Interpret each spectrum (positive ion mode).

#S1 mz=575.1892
269.080 (44), 487.174 (4), 515.169 (36, C28H28NaO8+), 533.181 (4), 557.179 (100, C30H30NaO9+), 575.190 (78, C30H32NaO10+ (precursor))
Tentative composition C30H32NaO10+. Eluted at 7.6 min.

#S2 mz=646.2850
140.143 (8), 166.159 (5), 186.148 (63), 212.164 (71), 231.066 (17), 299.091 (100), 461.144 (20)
By mass alone: 166.159 C11H20N+, 140.143 C9H18N+. Candidate ion formulas, none certain: C33H44NO12+ (84% of fragment height). Eluted at 7.2 min.

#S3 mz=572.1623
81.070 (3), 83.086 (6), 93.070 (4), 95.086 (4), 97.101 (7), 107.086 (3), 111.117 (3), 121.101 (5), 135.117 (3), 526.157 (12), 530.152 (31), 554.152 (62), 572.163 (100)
Tentative composition C32H27O10+. What was isolated is the M+1 isotope of that ion. Eluted at 7.3 min.

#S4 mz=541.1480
217.050 (11, C12H9O4+), 351.049 (42, C19H11O7+), 523.138 (100, C31H23O8+), 541.150 (55, C31H25O9+ (precursor))
Tentative composition C31H25O9+. This scan alone may not settle the call. Eluted at 7.4 min.
Candidates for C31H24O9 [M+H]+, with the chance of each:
  COc1cc(OC)c2c(c1)c(-c1cc3c(cc1OC)cc(O)c1c(=O)cc(C)oc13)c(O)c1c(=O)cc(C)oc12, p=0.11
  something else, p=0.89

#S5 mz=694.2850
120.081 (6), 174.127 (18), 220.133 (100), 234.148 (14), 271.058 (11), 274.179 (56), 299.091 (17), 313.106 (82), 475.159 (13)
By mass alone: 174.127 C12H16N+, 120.081 C8H10N+. Candidate ion formulas, none certain: C35H45NNaO12+ (92% of fragment height). Eluted at 7.0 min.

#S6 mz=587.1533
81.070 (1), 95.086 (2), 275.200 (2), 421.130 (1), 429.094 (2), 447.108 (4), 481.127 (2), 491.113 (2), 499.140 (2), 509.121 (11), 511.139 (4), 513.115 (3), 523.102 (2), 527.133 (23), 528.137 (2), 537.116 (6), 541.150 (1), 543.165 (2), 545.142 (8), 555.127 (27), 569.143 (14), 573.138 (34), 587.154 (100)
Precursor loses H2O to 569.143, CH4O to 555.127, C2H2O to 545.142, C2H4O2 to 527.133. Candidate ion formulas, none certain: C30H28NaO11+ (100% of fragment height); C24H31N2O13S+ (97% of fragment height). Top candidate: [M+Na]+ of C30H28O11. Assuming C30H28NaO11+: main product ions: 573.138 C29H26NaO11+, 569.143 C30H26NaO10+, 555.127 C29H24NaO10+, 543.165 C29H28NaO9+, 541.150 C29H26NaO9+, 513.115 C27H22NaO9+, 509.121 C28H22NaO8+, 499.140 C29H23O8+, 447.108 C25H19O8+, 429.094 C23H18NaO7+, 421.130 C24H21O7+, 95.086 C7H11+, 81.070 C6H9+. Eluted at 7.5 min.

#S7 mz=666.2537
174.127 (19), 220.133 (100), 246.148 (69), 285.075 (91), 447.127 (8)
By mass alone: 174.127 C12H16N+. Candidate ion formulas, none certain: C35H40NO12+ (85% of fragment height); C27H44N3O14S+ (88% of fragment height). Eluted at 7.1 min.

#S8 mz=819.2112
525.153 (4, C31H25O8+), 529.148 (16, C30H25O9+), 553.148 (33, C32H25O9+), 571.158 (100, C32H27O10+)
Tentative composition C41H39O18+. Eluted at 7.2 min.

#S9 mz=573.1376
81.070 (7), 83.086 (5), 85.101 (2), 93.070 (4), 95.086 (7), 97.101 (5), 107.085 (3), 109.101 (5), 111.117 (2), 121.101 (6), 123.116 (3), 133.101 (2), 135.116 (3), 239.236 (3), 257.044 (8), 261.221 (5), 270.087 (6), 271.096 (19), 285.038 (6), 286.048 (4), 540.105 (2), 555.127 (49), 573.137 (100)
Precursor loses H2O to 555.127. Candidate ion formulas, none certain: C24H30O14P+ (96% of fragment height). Top candidate: [M+H]+ of C24H29O14P. Assuming C24H30O14P+: fragments: 555.127 C24H28O13P+, 135.116 C10H15+, 133.101 C10H13+, 123.116 C9H15+, 121.101 C9H13+, 111.117 C8H15+, 109.101 C8H13+, 107.085 C8H11+, 97.101 C7H13+, 95.086 C7H11+, 93.070 C7H9+, 85.101 C6H13+, 83.086 C6H11+, 81.070 C6H9+. Eluted at 7.3 min.

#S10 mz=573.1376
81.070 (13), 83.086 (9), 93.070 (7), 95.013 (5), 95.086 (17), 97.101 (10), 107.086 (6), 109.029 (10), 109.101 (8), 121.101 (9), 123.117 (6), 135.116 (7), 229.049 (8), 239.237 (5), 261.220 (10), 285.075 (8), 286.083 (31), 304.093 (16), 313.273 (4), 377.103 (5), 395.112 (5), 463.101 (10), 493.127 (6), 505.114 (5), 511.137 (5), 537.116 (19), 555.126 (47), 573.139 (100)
Precursor loses H2O to 555.126, 2 H2O to 537.116. Candidate ion formulas, none certain: C31H25O11+ (95% of fragment height); C25H30ClO13+ (100% of fragment height); C29H26NaO11+ (95% of fragment height). Top candidate: [M+H]+ of C31H24O11. Assuming C31H25O11+: fragment formulas: 555.126 C31H23O10+, 537.116 C31H21O9+, 511.137 C30H23O8+, 505.114 C27H21O10+, 493.127 C30H21O7+, 463.101 C25H19O9+, 395.112 C22H19O7+, 377.103 C22H17O6+, 285.075 C16H13O5+, 229.049 C13H9O4+, 121.101 C9H13+, 109.101 C8H13+, 109.029 C6H5O2+, 107.086 C8H11+, 97.101 C7H13+, 95.086 C7H11+, 95.013 C5H3O2+, 93.070 C7H9+, 83.086 C6H11+, 81.070 C6H9+. Eluted at 7.9 min.

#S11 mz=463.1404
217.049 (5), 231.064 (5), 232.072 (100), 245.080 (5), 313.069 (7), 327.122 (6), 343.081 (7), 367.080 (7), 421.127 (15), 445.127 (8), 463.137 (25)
Possibly a dimer of the ion at 232.072. Candidate ion formulas, none certain: C26H23O8+ (88% of fragment height). Assuming C26H23O8+: fragment formulas: 445.127 C26H21O7+, 421.127 C24H21O7+, 367.080 C20H15O7+, 343.081 C18H15O7+, 327.122 C19H19O5+, 313.069 C17H13O6+, 231.064 C13H11O4+, 217.049 C12H9O4+. Eluted at 7.2 min.

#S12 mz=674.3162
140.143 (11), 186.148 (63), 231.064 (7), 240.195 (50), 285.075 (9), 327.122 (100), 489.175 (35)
By mass alone: 140.143 C9H18N+. Candidate ion formulas, none certain: C35H48NO12+ (88% of fragment height). Eluted at 7.2 min.

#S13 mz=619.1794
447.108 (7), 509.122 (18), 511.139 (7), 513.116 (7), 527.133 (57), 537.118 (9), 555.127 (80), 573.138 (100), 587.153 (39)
Precursor loses CH4O to 587.153, C2H6O to 573.138. Candidate ion formulas, none certain: C33H31O12+ (94% of fragment height); C31H32NaO12+ (98% of fragment height). Eluted at 7.5 min.

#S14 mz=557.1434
279.093 (4), 524.110 (13, C30H20O9+•), 525.118 (12, C30H21O9+), 526.127 (11, C30H22O9+•), 539.133 (100, C31H23O9+), 557.143 (20, C31H25O10+ (precursor))
Ion C31H25O10+, likely [M+H]+ of C31H24O10; structure open. This scan alone may not settle the call. Eluted at 7.1 min.

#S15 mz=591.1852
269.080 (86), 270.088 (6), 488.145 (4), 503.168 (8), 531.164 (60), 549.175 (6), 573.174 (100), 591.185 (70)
Precursor loses H2O to 573.174, C2H4O2 to 531.164. Candidate ion formulas, none certain: C32H31O11+ (93% of fragment height); C30H32NaO11+ (95% of fragment height). Top candidate: [M+H]+ of C32H30O11. Assuming C32H31O11+: fragments: 573.174 C32H29O10+, 549.175 C30H29O10+, 531.164 C30H27O9+, 503.168 C29H27O8+, 269.080 C16H13O4+. Eluted at 7.2 min.

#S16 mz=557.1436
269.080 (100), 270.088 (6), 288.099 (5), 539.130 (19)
Candidate ion formulas, none certain: C29H26NaO10+ (64% of fragment height). Eluted at 7.5 min.

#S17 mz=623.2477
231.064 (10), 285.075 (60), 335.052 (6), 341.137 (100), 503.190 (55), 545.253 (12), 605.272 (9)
Candidate ion formulas, none certain: C27H44O14P+ (88% of fragment height). Eluted at 7.0 min.

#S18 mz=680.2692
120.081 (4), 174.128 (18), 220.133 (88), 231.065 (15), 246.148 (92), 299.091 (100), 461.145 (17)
By mass alone: 174.128 C12H16N+. Candidate ion formulas, none certain: C36H42NO12+ (77% of fragment height). Eluted at 7.0 min.

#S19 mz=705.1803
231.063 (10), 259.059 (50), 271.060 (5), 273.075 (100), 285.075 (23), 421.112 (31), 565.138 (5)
Candidate ion formulas, none certain: C29H38O18P+ (86% of fragment height); C34H34NaO15+ (86% of fragment height). Eluted at 7.1 min.

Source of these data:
Sample origin: Senna alexandrina
MS platform: Orbitrap Fusion
Setting: botanical garden, adult live plants
Material: flower
Title: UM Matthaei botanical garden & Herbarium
Tags: Plant peptides
